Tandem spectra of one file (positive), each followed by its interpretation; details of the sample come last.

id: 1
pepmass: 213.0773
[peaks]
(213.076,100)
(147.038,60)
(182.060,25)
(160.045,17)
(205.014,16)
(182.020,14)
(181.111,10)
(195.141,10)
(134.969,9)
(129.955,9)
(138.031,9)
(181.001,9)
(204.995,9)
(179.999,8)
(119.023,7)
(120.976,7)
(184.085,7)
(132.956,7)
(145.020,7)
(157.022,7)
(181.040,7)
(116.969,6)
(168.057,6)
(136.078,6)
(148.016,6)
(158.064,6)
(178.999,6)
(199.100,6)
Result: No confident match or formula. RT = 2.5 min

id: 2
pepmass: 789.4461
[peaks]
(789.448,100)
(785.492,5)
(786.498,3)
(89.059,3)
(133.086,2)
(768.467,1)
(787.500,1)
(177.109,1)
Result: The ion is C34H70NaO18+. This ion alone may not settle the call. RT = 3.2 min

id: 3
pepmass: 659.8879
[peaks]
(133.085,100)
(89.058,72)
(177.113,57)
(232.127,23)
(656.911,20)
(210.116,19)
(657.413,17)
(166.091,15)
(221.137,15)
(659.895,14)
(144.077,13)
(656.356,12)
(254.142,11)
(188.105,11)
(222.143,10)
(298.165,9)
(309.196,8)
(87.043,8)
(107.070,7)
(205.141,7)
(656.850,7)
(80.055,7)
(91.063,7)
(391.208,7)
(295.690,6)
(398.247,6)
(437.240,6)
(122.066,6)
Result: By mass alone: 107.070 C4H11O3+, 87.043 C4H7O2+. RT = 3.7 min

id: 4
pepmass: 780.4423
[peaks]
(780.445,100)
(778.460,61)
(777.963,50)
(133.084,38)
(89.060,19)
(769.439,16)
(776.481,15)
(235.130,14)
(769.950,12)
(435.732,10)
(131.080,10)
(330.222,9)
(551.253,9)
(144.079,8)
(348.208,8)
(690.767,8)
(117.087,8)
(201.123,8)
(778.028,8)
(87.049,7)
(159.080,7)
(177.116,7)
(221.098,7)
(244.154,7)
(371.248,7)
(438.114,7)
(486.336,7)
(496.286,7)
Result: By mass alone: 89.060 C4H9O2+. Commonly read as 89.060 (polyethylene glycol unit), though other structures fit. RT = 3.8 min

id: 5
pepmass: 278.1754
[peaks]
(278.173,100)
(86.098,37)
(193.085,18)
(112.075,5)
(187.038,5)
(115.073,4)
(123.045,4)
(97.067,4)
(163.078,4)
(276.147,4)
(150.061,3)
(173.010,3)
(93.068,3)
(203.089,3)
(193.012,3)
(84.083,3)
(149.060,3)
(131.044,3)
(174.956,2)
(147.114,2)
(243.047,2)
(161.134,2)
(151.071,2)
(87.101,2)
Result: Likely formula C16H23NO3 ([M+H]+, ion C16H24NO3+). RT = 3.9 min

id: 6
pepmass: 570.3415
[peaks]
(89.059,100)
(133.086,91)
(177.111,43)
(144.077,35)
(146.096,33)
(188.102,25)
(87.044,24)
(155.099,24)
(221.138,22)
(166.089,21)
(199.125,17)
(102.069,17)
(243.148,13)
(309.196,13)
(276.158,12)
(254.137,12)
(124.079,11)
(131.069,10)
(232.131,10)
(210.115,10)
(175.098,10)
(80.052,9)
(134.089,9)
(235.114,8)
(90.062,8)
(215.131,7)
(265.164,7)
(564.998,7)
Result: By mass alone: 146.096 C10H12N+, 133.086 C6H13O3+, 89.059 C4H9O2+, 87.044 C4H7O2+. Commonly read as 133.086 (polyethylene glycol unit), 89.059 (polyethylene glycol unit), though other structures fit. RT = 3.9 min

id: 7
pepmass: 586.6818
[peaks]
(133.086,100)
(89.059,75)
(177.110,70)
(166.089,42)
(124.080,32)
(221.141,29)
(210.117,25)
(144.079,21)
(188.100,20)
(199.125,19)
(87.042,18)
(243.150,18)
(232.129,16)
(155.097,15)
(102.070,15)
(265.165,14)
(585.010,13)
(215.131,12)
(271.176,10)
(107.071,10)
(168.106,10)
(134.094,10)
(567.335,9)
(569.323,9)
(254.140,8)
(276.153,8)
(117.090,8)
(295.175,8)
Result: By mass alone: 107.071 C4H11O3+, 89.059 C4H9O2+. Commonly read as 89.059 (polyethylene glycol unit), though other structures fit. RT = 3.9 min

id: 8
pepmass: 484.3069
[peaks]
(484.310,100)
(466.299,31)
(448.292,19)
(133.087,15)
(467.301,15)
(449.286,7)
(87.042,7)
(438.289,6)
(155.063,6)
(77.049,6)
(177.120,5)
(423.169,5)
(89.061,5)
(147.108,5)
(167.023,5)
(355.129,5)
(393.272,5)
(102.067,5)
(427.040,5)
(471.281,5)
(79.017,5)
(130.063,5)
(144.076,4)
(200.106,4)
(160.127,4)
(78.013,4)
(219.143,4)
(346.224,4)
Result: By mass alone: 144.076 C5H10N3O2+, 79.017 C5H3O+. RT = 4.1 min

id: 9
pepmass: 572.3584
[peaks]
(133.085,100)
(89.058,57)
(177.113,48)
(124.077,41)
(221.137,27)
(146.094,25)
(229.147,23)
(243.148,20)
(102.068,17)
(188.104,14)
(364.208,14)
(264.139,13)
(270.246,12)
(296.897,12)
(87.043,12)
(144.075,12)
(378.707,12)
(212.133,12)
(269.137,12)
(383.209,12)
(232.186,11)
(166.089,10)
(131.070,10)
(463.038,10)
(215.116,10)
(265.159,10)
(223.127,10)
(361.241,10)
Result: By mass alone: 131.070 C6H11O3+, 87.043 C4H7O2+. RT = 4.1 min

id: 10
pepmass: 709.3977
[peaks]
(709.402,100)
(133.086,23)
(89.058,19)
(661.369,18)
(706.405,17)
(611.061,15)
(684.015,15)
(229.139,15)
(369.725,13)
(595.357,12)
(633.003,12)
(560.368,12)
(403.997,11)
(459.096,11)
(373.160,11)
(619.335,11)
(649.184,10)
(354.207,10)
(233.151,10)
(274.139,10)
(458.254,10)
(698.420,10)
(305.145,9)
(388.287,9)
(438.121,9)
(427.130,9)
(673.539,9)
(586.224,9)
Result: Ion formula probably C32H62NaO15+. This ion alone may not settle the call. RT = 4.2 min

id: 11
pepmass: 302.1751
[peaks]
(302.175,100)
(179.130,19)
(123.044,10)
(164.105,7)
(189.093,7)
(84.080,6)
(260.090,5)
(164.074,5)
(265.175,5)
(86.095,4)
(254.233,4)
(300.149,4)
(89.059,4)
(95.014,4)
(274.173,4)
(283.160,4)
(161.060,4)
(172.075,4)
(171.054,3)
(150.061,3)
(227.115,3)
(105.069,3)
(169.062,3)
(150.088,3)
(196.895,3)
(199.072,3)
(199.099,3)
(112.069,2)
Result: Likely formula C18H23NO3 ([M+H]+, ion C18H24NO3+). RT = 4.3 min

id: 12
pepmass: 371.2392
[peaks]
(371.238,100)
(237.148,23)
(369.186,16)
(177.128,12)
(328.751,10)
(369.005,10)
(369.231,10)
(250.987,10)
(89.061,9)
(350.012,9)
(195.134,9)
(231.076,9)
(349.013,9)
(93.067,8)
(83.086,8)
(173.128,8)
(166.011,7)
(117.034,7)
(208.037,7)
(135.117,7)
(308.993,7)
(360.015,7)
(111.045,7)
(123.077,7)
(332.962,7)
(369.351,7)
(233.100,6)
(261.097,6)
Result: By mass alone: 135.117 C10H15+, 83.086 C6H11+. RT = 4.6 min

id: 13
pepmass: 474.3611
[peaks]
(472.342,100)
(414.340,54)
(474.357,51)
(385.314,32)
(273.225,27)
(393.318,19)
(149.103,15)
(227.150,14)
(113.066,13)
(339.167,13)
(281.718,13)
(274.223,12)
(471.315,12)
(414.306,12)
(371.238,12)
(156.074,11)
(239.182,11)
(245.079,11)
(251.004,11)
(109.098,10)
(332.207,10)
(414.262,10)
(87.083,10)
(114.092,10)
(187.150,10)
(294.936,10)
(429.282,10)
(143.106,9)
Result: Ion formula probably C26H52NO4S+. RT = 4.7 min

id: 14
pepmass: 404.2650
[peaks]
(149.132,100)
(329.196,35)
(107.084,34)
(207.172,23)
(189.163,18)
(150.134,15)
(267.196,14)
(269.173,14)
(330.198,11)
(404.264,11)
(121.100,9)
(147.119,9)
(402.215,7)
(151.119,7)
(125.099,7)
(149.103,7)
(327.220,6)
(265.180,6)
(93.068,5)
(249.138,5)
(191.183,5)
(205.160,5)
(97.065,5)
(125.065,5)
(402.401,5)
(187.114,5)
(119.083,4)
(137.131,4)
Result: Likely formula C20H34O7 ([M+NH4]+, ion C20H38NO7+). This scan alone may not settle the call. RT = 5.2 min.
Assigned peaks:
- 97.065: C6H9O+
- 121.100: C9H13+
- 149.132: C11H17+
- 189.163: C14H21+
- 205.160: C14H21O+
- 267.196: C16H27O3+
- 269.173: C15H25O4+
- 329.196: C17H29O6+
- 404.264: precursor

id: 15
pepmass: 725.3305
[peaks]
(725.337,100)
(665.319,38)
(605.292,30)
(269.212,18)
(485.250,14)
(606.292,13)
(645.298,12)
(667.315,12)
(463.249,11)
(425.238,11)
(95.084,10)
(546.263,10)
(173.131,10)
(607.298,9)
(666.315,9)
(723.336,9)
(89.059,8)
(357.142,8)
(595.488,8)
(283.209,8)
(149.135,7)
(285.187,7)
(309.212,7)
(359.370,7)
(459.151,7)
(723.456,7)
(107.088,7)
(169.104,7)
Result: Ion formula probably C34H54NaO15+. This scan alone may not settle the call. RT = 5.5 min

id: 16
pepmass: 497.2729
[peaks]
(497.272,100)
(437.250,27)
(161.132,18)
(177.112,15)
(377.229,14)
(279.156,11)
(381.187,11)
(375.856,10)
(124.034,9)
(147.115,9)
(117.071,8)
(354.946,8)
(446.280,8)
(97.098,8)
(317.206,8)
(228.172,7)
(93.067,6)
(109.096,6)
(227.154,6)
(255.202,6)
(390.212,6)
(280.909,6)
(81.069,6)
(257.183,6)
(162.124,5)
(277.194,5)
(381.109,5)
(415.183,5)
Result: Ion formula probably C26H41O9+. This scan alone may not settle the call. RT = 6.0 min

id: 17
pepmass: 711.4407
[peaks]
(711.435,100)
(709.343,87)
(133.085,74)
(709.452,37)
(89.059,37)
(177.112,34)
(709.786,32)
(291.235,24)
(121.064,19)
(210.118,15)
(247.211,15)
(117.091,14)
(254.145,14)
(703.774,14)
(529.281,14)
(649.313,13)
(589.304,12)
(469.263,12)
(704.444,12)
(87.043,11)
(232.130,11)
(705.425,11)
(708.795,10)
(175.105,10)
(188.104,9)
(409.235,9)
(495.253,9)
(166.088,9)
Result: By mass alone: 117.091 C6H13O2+, 89.059 C4H9O2+. Commonly read as 89.059 (polyethylene glycol unit), though other structures fit. RT = 6.1 min

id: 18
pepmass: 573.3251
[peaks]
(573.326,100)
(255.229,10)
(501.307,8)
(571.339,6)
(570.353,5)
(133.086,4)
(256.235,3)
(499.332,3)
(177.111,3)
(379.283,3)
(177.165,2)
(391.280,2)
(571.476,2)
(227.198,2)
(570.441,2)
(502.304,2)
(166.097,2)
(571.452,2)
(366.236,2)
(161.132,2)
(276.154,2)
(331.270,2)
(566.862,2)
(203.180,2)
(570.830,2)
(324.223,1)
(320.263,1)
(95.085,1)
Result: By mass alone: 166.097 C8H12N3O+, 161.132 C12H17+, 133.086 C6H13O3+, 95.085 C7H11+. Commonly read as 133.086 (polyethylene glycol unit), though other structures fit. RT = 6.7 min

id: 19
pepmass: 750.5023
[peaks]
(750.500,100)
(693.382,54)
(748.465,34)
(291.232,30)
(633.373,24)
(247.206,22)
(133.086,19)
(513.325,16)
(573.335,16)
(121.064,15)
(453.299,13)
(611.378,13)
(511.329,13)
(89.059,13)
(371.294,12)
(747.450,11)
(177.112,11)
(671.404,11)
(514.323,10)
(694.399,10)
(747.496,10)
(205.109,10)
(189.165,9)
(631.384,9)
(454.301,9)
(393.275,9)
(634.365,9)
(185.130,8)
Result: By mass alone: 89.059 C4H9O2+. Commonly read as 89.059 (polyethylene glycol unit), though other structures fit. RT = 6.7 min

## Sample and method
Source: Homo sapiens
MS platform: maXis impact HD
This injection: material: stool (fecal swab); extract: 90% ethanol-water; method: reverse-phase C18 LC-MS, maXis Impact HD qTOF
Project: American Gut Phase 1 - Metabolomics
Repository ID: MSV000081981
